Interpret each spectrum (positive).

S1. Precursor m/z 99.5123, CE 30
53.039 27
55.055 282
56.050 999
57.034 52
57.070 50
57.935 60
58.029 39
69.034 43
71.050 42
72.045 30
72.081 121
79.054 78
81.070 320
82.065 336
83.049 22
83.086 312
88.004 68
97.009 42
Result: Unassigned. The spectrum may be mixed. tR 4.0 min.

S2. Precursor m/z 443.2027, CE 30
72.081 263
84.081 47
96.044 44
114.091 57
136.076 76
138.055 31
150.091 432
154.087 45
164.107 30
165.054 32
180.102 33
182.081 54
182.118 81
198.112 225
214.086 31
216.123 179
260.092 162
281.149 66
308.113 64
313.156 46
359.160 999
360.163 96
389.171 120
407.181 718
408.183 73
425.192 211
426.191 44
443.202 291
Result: Ion C20H31N2O9+, likely [M+H]+ of C20H30N2O9; structure open. Class: Carboxylic acids and derivatives. tR 3.9 min.
Ranked candidates for C20H30N2O9 [M+H]+: CC(C)C(NCC1(O)OCC(O)C(O)C1O)C(=O)NC(Cc1ccc(O)cc1)C(=O)O: 10%; CC(C)C(NCC(=O)C(O)C(O)C(O)CO)C(=O)NC(Cc1ccc(O)cc1)C(=O)O (in silico): 6%; not listed: 84%
Annotated peaks: 72.081 C4H10N+; 84.081 C5H10N+; 96.044 C5H6NO+; 114.091 C6H12NO+; 136.076 C8H10NO+; 150.091 C9H12NO+; 154.087 C8H12NO2+; 182.081 C9H12NO3+; 182.118 C10H16NO2+; 198.112 C10H16NO3+; 216.123 C10H18NO4+; 281.149 C14H21N2O4+; 308.113 C15H18NO6+; 313.156 C18H21N2O3+; 359.160 C19H23N2O5+ loss of CH8O4; 389.171 C20H25N2O6+ loss of 3 H2O; 407.181 C20H27N2O7+ loss of 2 H2O; 425.192 C20H29N2O8+ loss of H2O; 443.202 precursor

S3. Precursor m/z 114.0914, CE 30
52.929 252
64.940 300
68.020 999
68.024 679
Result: Best ion formula, uncertain: C6H12NO+. Much of the strong signal is not assigned to this ion. tR 3.9 min.

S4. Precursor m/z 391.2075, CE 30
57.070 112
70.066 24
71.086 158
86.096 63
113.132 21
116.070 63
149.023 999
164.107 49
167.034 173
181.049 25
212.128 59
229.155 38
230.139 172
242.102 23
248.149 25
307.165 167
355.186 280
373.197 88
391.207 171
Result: Best ion formula, uncertain: C17H31N2O8+. The spectrum may be mixed. tR 4.0 min.
Annotated peaks: 57.070 C4H9+; 71.086 C5H11+; 86.096 C5H12N+; 116.070 C5H10NO2+; 149.023 C8H5O3+; 164.107 C10H14NO+; 167.034 C8H7O4+; 212.128 C11H18NO3+; 230.139 C11H20NO4+; 307.165 C16H23N2O4+ loss of CH8O4; 355.186 C17H27N2O6+ loss of 2 H2O; 373.197 C17H29N2O7+ loss of H2O; 391.207 precursor

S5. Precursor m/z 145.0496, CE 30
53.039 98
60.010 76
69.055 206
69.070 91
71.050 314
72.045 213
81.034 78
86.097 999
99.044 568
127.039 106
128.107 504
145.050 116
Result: Losses from the precursor: CH2O2 to 99.044, C2H2O3 to 71.050. Low-mass fragments fit 127.039 C6H7O3+, 99.044 C5H7O2+, 81.034 C5H5O+, 72.045 C3H6NO+, 71.050 C4H7O+, 69.070 C5H9+, 53.039 C4H5+. The spectrum may be mixed. tR 3.9 min.

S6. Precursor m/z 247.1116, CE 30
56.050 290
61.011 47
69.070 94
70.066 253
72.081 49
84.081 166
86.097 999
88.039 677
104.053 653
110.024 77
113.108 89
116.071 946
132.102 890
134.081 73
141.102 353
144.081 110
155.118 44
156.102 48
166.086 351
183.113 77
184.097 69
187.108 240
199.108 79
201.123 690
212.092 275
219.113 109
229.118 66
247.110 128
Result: [M+H]+ of C10H18N2O3S; a weak lead is Methionylproline, CSCCC(N)C(=O)N1CCCC1C(=O)O or something close to it. Class: Carboxylic acids and derivatives. The spectrum may be mixed. tR 3.9 min.
Ranked candidates for C10H18N2O3S [M+H]+: Methionylproline, CSCCC(N)C(=O)N1CCCC1C(=O)O: 68%; not listed: 32%
Annotated peaks: 56.050 C3H6N+; 61.011 C2H5S+; 69.070 C5H9+; 70.066 C4H8N+; 72.081 C4H10N+; 84.081 C5H10N+; 86.097 C5H12N+; 88.039 C3H6NO2+; 104.053 C4H10NS+; 110.024 C5H4NO2+; 113.108 C6H13N2+; 116.071 C5H10NO2+; 132.102 C6H14NO2+; 134.081 C5H12NO3+; 141.102 C7H13N2O+; 144.081 C10H10N+; 155.118 C8H15N2O+ loss of C2H4O2S; 156.102 C8H14NO2+ loss of C2H5NOS; 166.086 C9H12NO2+ loss of CH7NOS; 183.113 C9H15N2O2+ loss of CH4OS; 184.097 C9H14NO3+ loss of CH5NS; 187.108 C8H15N2O3+ loss of C2H4S; 199.108 C9H15N2O3+ loss of CH4S; 201.123 C9H17N2O3+ loss of CH2S; 247.110 precursor

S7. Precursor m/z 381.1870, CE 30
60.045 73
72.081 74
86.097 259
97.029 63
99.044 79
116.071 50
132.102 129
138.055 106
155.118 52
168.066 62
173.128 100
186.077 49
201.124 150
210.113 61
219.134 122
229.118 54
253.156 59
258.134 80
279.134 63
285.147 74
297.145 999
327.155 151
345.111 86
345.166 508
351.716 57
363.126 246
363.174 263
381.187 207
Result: Ion C15H29N2O9+, likely [M+H]+ of C15H28N2O9; structure open. tR 4.0 min.
Annotated peaks: 60.045 C2H6NO+; 72.081 C4H10N+; 86.097 C5H12N+; 97.029 C5H5O2+; 99.044 C5H7O2+; 116.071 C5H10NO2+; 132.102 C6H14NO2+; 138.055 C7H8NO2+; 155.118 C8H15N2O+; 168.066 C8H10NO3+; 173.128 C8H17N2O2+; 186.077 C8H12NO4+; 201.124 C9H17N2O3+; 219.134 C9H19N2O4+; 229.118 C10H17N2O4+; 258.134 C12H20NO5+; 279.134 C14H19N2O4+; 297.145 C14H21N2O5+ loss of CH8O4; 327.155 C15H23N2O6+ loss of 3 H2O; 345.166 C15H25N2O7+ loss of 2 H2O; 381.187 precursor

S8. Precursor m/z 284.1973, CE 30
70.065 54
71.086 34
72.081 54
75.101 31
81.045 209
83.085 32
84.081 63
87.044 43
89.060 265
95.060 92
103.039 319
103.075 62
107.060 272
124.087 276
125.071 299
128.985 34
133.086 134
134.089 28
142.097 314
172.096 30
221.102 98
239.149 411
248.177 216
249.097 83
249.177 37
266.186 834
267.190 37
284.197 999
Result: Best ion formula, uncertain: C14H26N3O3+. The spectrum may be mixed. tR 4.0 min.
Annotated peaks: 70.065 C4H8N+; 71.086 C5H11+; 72.081 C4H10N+; 81.045 C4H5N2+; 84.081 C5H10N+; 87.044 C4H7O2+; 95.060 C5H7N2+; 103.039 C4H7O3+; 103.075 C5H11O2+; 107.060 C6H7N2+; 124.087 C6H10N3+; 125.071 C6H9N2O+; 142.097 C6H12N3O+; 248.177 C14H22N3O+ loss of 2 H2O; 266.186 C14H24N3O2+ loss of H2O; 284.197 precursor

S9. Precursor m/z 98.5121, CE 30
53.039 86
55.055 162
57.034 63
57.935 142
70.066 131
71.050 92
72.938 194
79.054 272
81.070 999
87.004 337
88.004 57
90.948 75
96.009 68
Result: No confident match or formula. tR 4.1 min.

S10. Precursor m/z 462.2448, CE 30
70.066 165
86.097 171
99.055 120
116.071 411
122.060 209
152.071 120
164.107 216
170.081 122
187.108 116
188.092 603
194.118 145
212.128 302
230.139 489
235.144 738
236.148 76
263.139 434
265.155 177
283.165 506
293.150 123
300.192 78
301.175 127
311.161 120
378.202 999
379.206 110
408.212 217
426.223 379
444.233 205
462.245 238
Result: Ion C20H36N3O9+, likely [M+H]+ of C20H35N3O9; structure open. tR 4.1 min.
Ranked candidates for C20H35N3O9 [M+H]+: CC(C)CC(NC(=O)C(C)NCC(=O)C(O)C(O)C(O)CO)C(=O)N1CCCC1C(=O)O (in silico): 7%; CCC(C)C(NC(=O)C(C)NCC(=O)C(O)C(O)C(O)CO)C(=O)N1CCCC1C(=O)O (in silico): 5%; not listed: 88%
Annotated peaks: 70.066 C4H8N+; 86.097 C5H12N+; 99.055 C4H7N2O+; 116.071 C5H10NO2+; 122.060 C7H8NO+; 152.071 C8H10NO2+; 164.107 C10H14NO+; 170.081 C8H12NO3+; 187.108 C8H15N2O3+; 188.092 C8H14NO4+; 194.118 C11H16NO2+; 212.128 C11H18NO3+; 230.139 C11H20NO4+; 235.144 C13H19N2O2+; 265.155 C14H21N2O3+; 283.165 C14H23N2O4+; 300.192 C14H26N3O4+; 301.175 C14H25N2O5+; 311.161 C15H23N2O5+; 378.202 C19H28N3O5+ loss of CH8O4; 408.212 C20H30N3O6+ loss of 3 H2O; 426.223 C20H32N3O7+ loss of 2 H2O; 444.233 C20H34N3O8+ loss of H2O; 462.245 precursor

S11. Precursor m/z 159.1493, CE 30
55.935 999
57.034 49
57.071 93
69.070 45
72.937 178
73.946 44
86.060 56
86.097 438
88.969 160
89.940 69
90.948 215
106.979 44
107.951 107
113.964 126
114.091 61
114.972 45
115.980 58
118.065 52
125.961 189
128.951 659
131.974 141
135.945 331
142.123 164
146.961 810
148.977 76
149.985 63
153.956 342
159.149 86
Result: Likely C3:0 Cadaverine, CCC(=O)NCCCCCN (C8H18N2O, [M+H]+). Much of the strong signal is not assigned to this ion. The spectrum may be mixed. tR 4.0 min.

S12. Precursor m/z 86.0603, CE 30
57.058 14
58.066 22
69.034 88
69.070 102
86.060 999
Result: Ion C4H8NO+, likely [M+H]+ of C4H7NO; structure open. The spectrum may be mixed. tR 3.9 min.
Ranked candidates: 2-Pyrrolidinone, OC1=NCCC1 as [M+H]+: 12%; gamma-Aminobutyric acid, NCCCC(=O)O as [M+H-H2O]+: 4%; not listed: 84%
Annotated peaks: 58.066 C3H8N+ loss of CO; 69.034 C4H5O+ loss of NH3; 86.060 precursor

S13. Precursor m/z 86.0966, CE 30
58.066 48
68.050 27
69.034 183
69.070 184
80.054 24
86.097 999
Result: The ion is C5H12N+. May be an in-source fragment. tR 4.0 min.

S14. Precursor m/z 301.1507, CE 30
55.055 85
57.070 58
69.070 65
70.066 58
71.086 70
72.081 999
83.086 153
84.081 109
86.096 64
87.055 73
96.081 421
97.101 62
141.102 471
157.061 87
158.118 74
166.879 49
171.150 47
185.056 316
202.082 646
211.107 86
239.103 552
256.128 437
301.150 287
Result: Ion C12H21N4O5+, likely [M+H]+ of C12H20N4O5; structure open. tR 3.9 min.
Ranked candidates for C12H20N4O5 [M+H]+: C=C(NC(=O)C(N)C(C)C)C(=O)NC(CC(N)=O)C(=O)O (in silico): 11%; C=C(NC(C(N)=O)C(C)C)C(=O)NC(CC(N)=O)C(=O)O (in silico): 3%; not listed: 86%
Annotated peaks: 55.055 C4H7+; 57.070 C4H9+; 69.070 C5H9+; 70.066 C4H8N+; 71.086 C5H11+; 72.081 C4H10N+; 83.086 C6H11+; 84.081 C5H10N+; 86.096 C5H12N+; 87.055 C3H7N2O+; 96.081 C6H10N+; 97.101 C7H13+; 141.102 C7H13N2O+; 157.061 C6H9N2O3+; 158.118 C8H16NO2+; 171.150 C9H19N2O+; 185.056 C7H9N2O4+; 202.082 C7H12N3O4+ loss of C5H9NO; 211.107 C10H15N2O3+ loss of C2H6N2O2; 239.103 C11H15N2O4+ loss of CH6N2O; 256.128 C11H18N3O4+ loss of CH3NO; 301.150 precursor

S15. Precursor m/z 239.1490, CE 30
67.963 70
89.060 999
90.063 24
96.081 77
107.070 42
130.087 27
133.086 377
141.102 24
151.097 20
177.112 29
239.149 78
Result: Likely pentaethylene glycol, OCCOCCOCCOCCOCCO (C10H22O6, [M+H]+). Class: Organooxygen compounds. tR 4.1 min.
Ranked candidates for C10H22O6 [M+H]+: pentaethylene glycol, OCCOCCOCCOCCOCCO: 88%; not listed: 12%
Annotated peaks: 89.060 C4H9O2+ from *CCOCCO; 107.070 C4H11O3+ from *OCCOCCO; 239.149 precursor

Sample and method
Acquired on: Thermo Scientific Q Exactive Plus
MassIVE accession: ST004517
